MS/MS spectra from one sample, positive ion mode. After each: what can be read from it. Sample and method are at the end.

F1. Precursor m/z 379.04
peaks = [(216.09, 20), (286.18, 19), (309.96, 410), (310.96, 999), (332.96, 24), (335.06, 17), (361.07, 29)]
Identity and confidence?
Likely inorganic or metal-containing ion. This scan alone may not settle the call. Retention 982 s. CE 35.

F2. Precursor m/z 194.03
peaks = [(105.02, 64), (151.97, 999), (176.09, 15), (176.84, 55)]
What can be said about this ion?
Likely inorganic or metal-containing ion. Retention 983 s. CE 35.

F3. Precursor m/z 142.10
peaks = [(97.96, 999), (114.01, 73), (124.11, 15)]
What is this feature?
Tentative composition C6H12N3O+. This scan alone may not settle the call. Retention 983 s. CE 35.

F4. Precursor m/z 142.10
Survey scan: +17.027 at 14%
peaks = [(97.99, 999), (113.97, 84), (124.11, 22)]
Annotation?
Tentative composition C6H12N3O+. This scan alone may not settle the call. Retention 991 s. CE 35.

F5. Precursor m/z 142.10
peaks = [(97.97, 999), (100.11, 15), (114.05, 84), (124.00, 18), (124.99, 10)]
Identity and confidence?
Tentative composition C6H12N3O+. This scan alone may not settle the call. Retention 993 s. CE 35.

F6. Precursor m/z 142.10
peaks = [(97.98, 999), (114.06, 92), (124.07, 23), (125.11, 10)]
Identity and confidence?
Tentative composition C6H12N3O+. This scan alone may not settle the call. Retention 994 s. CE 35.

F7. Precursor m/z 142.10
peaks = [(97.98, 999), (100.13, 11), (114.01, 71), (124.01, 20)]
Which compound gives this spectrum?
Composition C6H12N3O+; not identified further. This scan alone may not settle the call. Retention 996 s. CE 35.

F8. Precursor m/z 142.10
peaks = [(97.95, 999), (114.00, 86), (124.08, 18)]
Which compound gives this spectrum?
Composition C6H12N3O+; not identified further. This scan alone may not settle the call. Retention 998 s. CE 35.

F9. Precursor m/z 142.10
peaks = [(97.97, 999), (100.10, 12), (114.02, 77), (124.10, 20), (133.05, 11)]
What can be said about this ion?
Composition C6H12N3O+; not identified further. This scan alone may not settle the call. Retention 1001 s. CE 35.

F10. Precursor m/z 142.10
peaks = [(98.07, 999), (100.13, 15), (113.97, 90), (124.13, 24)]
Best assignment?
Tentative composition C6H12N3O+. Retention 1002 s. CE 35.

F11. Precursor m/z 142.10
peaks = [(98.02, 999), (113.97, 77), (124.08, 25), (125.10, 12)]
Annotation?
Composition C6H12N3O+; not identified further. This scan alone may not settle the call. Retention 1004 s. CE 35.

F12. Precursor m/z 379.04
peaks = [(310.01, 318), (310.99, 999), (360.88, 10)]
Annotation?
Likely inorganic or metal-containing ion. This scan alone may not settle the call. Retention 1007 s. CE 35.

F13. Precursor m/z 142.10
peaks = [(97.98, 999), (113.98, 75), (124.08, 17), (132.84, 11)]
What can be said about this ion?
Tentative composition C6H12N3O+. This scan alone may not settle the call. Retention 1008 s. CE 35.

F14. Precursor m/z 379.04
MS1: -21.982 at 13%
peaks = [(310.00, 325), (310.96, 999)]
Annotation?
Likely inorganic or metal-containing ion. This scan alone may not settle the call. Retention 1008 s. CE 35.

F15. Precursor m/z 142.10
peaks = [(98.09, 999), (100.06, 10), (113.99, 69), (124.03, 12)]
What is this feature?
Tentative composition C6H12N3O+. This scan alone may not settle the call. Retention 1009 s. CE 35.

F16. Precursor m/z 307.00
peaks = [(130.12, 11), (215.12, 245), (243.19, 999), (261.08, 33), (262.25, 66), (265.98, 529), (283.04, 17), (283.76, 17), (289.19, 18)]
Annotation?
Likely inorganic or metal-containing ion. This scan alone may not settle the call. Retention 1010 s. CE 35.

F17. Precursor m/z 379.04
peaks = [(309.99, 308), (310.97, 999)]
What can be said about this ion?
Likely inorganic or metal-containing ion. This scan alone may not settle the call. Retention 1010 s. CE 35.

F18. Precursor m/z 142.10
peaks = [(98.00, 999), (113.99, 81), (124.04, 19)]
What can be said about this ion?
Tentative composition C6H12N3O+. This scan alone may not settle the call. Retention 1011 s. CE 35.

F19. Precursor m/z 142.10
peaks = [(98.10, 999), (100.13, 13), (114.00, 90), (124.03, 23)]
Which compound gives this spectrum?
Tentative composition C6H12N3O+. This scan alone may not settle the call. Retention 1013 s. CE 35.

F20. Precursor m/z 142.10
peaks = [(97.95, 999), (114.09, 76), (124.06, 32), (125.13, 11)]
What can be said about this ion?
Tentative composition C6H12N3O+. This scan alone may not settle the call. Retention 1015 s. CE 35.

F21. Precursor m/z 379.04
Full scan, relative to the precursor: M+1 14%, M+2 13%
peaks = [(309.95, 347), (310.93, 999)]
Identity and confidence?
Likely inorganic or metal-containing ion. This scan alone may not settle the call. Retention 1020 s. CE 35.

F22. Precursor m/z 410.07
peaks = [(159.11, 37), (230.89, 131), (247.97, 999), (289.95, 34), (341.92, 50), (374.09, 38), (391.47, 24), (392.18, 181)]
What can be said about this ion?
Likely inorganic or metal-containing ion. Retention 1020 s. CE 35.

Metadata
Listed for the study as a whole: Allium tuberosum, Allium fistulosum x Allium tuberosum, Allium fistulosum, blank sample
Mass spectrometer: LTQ-FT (Thermo Fisher Scientific)
Sample metadata: tissue: leaf; organism: Allium fistulosum x Allium tuberosum; cultivar: Nakamidori
Study: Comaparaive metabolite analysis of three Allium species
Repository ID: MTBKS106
